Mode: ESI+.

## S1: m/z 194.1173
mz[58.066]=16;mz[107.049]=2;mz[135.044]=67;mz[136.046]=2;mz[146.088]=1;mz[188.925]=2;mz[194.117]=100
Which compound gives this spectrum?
Tentatively (4-carboxyphenyl)methyl-trimethylazanium, C[N+](C)(C)Cc1ccc(C(=O)O)cc1 or a related isomer (C11H16NO2, [M]+). Confidence 0.52. Retention time: 0.0 min.
Ranked candidates for C11H16NO2 [M]+: (4-carboxyphenyl)methyl-trimethylazanium, C[N+](C)(C)Cc1ccc(C(=O)O)cc1: 35%; (3-carboxyphenyl)methyl-trimethylazanium, C[N+](C)(C)Cc1cccc(C(=O)O)c1: 6%; other: 59%
Fragment ions: 194.117 = C11H16NO2+ (precursor); 135.044 = C8H7O2+ (C3H9N lost); 58.066 = C3H8N+

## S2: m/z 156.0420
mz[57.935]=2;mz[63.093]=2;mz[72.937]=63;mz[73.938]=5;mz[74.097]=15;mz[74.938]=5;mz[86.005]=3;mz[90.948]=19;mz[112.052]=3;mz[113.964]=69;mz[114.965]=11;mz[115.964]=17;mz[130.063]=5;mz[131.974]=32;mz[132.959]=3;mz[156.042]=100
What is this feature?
Reads as inorganic or metal-containing ion. A better scan would help confirm this. Confidence 0.78. Retention time: 0.0 min.

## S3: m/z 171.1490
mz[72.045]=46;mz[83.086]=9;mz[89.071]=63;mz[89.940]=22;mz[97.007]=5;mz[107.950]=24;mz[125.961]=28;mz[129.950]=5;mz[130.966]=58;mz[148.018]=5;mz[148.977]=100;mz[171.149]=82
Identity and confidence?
Tentative composition C9H19N2O+. Some main peaks are unassigned, so the spectrum may be mixed. Retention time: 0.1 min.

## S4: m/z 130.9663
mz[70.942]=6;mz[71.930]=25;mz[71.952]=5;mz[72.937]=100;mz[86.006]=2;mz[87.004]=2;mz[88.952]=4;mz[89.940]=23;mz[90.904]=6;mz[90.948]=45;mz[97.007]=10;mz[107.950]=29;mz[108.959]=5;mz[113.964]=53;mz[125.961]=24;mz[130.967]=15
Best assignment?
Reads as inorganic or metal-containing ion. Confidence 0.80. Retention time: 0.1 min.

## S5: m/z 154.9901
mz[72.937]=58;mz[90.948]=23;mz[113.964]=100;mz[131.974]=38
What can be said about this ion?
Reads as inorganic or metal-containing ion. Confidence 0.80. Retention time: 0.1 min.

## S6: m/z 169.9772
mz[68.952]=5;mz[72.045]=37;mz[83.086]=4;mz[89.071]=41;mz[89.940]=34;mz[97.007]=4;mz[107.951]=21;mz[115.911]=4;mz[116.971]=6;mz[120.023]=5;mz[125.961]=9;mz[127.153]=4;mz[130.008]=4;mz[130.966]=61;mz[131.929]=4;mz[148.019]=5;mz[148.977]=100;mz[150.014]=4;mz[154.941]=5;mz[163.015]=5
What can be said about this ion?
Reads as inorganic or metal-containing ion. Confidence 0.80. Retention time: 0.1 min.

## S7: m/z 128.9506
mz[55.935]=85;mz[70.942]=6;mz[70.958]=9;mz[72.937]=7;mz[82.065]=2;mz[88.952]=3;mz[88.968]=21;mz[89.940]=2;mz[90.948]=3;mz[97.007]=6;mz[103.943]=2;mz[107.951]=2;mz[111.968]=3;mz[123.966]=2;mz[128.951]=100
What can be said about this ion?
Reads as inorganic or metal-containing ion. Confidence 0.80. Retention time: 0.1 min.

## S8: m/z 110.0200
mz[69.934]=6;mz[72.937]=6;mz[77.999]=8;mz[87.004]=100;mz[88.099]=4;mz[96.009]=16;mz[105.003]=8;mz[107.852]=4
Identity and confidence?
Likely magnesium adduct ion: MgC2H4N3O+. Confidence 0.92. Retention time: 0.2 min.

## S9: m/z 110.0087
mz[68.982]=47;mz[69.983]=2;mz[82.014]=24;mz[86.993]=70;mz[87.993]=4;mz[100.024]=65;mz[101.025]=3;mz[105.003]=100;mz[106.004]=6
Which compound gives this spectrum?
Likely magnesium adduct ion: MgC3H4NO2+. Confidence 0.96. Retention time: 0.2 min.

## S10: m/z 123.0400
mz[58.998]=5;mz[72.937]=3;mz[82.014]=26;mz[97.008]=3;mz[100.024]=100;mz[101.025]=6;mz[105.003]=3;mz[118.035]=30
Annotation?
Likely magnesium adduct ion: MgC4H7N2O+. Confidence 0.89. Retention time: 0.2 min.

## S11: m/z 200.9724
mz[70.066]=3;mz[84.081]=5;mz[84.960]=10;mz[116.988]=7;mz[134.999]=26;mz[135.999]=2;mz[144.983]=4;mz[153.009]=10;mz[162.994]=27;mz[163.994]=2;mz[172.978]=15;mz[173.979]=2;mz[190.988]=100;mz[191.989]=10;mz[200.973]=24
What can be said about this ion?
Likely calcium adduct ion: CaC8H3NO3+. Confidence 0.93. Retention time: 0.2 min.

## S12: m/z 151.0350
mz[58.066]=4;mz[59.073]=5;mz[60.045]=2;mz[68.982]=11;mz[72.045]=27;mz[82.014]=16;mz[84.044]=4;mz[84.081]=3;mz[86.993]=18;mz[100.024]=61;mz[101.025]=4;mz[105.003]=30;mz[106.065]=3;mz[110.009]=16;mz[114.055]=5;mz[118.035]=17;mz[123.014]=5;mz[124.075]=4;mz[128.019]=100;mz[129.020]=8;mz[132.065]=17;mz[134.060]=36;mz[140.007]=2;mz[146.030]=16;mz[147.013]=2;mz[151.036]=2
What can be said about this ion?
Likely magnesium adduct ion: MgC5H7N2O2+. Confidence 0.65. Retention time: 0.2 min.

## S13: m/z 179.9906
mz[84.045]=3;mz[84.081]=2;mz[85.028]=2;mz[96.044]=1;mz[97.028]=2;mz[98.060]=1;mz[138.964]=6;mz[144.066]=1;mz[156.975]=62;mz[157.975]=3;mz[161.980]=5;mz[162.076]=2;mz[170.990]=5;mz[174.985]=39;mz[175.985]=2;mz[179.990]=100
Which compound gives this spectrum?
Reads as inorganic or metal-containing ion. Confidence 0.80. Retention time: 0.2 min.

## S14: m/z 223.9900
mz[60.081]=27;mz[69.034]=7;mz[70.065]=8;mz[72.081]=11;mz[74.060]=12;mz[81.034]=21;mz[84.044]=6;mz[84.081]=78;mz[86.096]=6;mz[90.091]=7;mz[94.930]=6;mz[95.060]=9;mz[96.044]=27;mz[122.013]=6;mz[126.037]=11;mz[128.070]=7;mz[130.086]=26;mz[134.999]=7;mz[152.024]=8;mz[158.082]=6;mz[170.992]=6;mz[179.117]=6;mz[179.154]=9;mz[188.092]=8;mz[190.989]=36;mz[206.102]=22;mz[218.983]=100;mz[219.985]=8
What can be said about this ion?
Unassigned. Retention time: 0.2 min.

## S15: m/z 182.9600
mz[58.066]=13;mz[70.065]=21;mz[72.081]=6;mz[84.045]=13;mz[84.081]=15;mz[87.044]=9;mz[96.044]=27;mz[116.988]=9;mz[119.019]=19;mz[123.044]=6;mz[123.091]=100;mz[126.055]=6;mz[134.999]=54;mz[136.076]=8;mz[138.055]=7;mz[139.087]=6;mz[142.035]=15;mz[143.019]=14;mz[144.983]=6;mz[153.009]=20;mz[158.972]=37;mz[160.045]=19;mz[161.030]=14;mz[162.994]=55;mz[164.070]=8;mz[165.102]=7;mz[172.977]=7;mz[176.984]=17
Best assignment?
No confident match or formula. Retention time: 0.2 min.

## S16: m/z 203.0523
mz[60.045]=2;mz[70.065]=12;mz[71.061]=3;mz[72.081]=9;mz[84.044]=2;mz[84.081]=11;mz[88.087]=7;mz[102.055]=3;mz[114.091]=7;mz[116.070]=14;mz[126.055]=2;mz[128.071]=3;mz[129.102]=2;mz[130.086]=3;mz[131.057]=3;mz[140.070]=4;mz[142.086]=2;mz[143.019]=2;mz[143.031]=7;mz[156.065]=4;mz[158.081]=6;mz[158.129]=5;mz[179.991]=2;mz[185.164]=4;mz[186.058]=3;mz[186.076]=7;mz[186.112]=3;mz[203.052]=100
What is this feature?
Neutral losses: C2H4O2 to 143.031. By mass alone: 126.055 C6H8NO2+, 84.044 C4H6NO+. Retention time: 0.2 min.

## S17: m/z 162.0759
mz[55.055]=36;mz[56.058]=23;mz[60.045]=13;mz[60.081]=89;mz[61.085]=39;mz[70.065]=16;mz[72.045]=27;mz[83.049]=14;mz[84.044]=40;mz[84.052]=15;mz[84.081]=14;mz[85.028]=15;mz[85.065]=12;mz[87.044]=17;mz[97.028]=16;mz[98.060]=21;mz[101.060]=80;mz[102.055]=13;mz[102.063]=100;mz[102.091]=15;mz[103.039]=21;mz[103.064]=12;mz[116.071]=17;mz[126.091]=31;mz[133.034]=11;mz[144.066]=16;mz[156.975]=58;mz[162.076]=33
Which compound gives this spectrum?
The ion is C6H12NO4+. Confidence 1.00. Retention time: 0.3 min.
Ranked candidates for C6H13NO5 [M+H-H2O]+: Glucosamine, NC1C(O)OC(CO)C(O)C1O: 11%; 2-amino-6-(hydroxymethyl)oxane-3,4,5-triol, NC1OC(CO)C(O)C(O)C1O: 9%; 3-amino-3-deoxy-glucopyranose, NC1C(O)C(O)OC(CO)C1O: 4%; other: 76%
Fragment ions: 162.076 = C6H12NO4+ (precursor); 144.066 = C6H10NO3+ (H2O lost); 116.071 = C5H10NO2+ (CH2O2 lost); 103.039 = C4H7O3+ (C2H5NO lost); 102.055 = C4H8NO2+ (C2H4O2 lost); 101.060 = C5H9O2+ (CH3NO2 lost); 98.060 = C5H8NO+ (CH2O2 + H2O lost); 97.028 = C5H5O2+ (CH7NO2 lost); 87.044 = C4H7O2+ (C2H5NO2 lost); 85.065 = C5H9O+ (CH3NO3 lost); 85.028 = C4H5O2+ (C2H7NO2 lost); 84.081 = C5H10N+ (CH2O4 lost); 84.044 = C4H6NO+ (C2H6O3 lost); 83.049 = C5H7O+ (CH5NO3 lost); 72.045 = C3H6NO+ (C3H6O3 lost); 70.065 = C4H8N+ (C2H4O4 lost); 60.081 = C3H10N+; 60.045 = C2H6NO+; 55.055 = C4H7+

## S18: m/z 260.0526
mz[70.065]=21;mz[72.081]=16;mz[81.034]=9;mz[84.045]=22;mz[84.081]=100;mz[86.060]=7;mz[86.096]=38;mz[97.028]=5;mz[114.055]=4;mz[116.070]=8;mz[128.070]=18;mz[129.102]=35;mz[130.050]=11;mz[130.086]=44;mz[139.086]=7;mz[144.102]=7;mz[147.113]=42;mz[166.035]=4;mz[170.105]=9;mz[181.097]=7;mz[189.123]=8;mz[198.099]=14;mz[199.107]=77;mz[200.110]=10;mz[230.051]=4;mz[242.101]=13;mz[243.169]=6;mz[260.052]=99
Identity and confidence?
Tentative composition C6H15NO8P+. This spectrum alone may not be enough to confirm it. Confidence 0.77. Retention time: 0.3 min.
Ranked candidates for C6H14NO8P [M+H]+: glycero-3-phosphoserine, NC(COP(=O)(O)OCC(O)CO)C(=O)O: 52%; NC(COP(=O)(O)OC(CO)CO)C(=O)O: 3%; other: 45%
Fragment ions: 260.052 = C6H15NO8P+ (precursor); 130.086 = C6H12NO2+; 130.050 = C5H8NO3+; 128.070 = C6H10NO2+; 116.070 = C5H10NO2+; 114.055 = C5H8NO2+; 97.028 = C5H5O2+; 86.096 = C5H12N+; 86.060 = C4H8NO+; 84.081 = C5H10N+; 84.045 = C4H6NO+; 81.034 = C5H5O+; 72.081 = C4H10N+; 70.065 = C4H8N+

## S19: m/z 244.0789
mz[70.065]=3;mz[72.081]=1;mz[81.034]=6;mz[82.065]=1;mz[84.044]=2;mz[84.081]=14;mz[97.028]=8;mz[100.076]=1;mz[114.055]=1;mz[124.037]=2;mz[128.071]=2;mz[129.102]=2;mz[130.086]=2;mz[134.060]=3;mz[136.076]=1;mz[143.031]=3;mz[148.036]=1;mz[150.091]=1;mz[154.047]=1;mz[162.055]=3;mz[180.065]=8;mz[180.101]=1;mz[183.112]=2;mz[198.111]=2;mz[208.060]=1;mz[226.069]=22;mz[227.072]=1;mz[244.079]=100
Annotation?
Likely formula C8H15NO6 ([M+Na]+, ion C8H15NNaO6+). Confidence 0.84. Retention time: 0.3 min.
Ranked candidates for C8H15NO6 [M+Na]+: N-acetylglucosamine, CC(=O)NC1C(O)OC(CO)C(O)C1O: 28%; N-Acetyl-D-Mannosamine, CC(=O)NC(C=O)C(O)C(O)C(O)CO: 7%; other: 65%
Fragment ions: 244.079 = C8H15NNaO6+ (precursor); 226.069 = C8H13NNaO5+ (H2O lost); 154.047 = C5H9NNaO3+ (C3H6O3 lost); 143.031 = C4H8NaO4+; 134.060 = C8H8NO+; 130.086 = C6H12NO2+; 128.071 = C6H10NO2+; 124.037 = C4H7NNaO2+; 114.055 = C5H8NO2+; 100.076 = C5H10NO+; 97.028 = C5H5O2+; 84.081 = C5H10N+; 84.044 = C4H6NO+; 82.065 = C5H8N+; 81.034 = C5H5O+; 72.081 = C4H10N+; 70.065 = C4H8N+

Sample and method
Species: Mus musculus
Instrument: Q Exactive
Preparation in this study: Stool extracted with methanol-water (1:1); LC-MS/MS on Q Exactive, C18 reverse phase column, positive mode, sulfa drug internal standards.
This injection: extract: methanol-water (1:1); material: stool; time: post stress; method: C18 reverse phase, positive mode, Q Exactive; sleep: sleep deprivation; latitude and longitude as deposited: 42.06 N, 87.67 W; treatment: MV; strain: C57BL/6N
Data set: ONR Primary - Stool
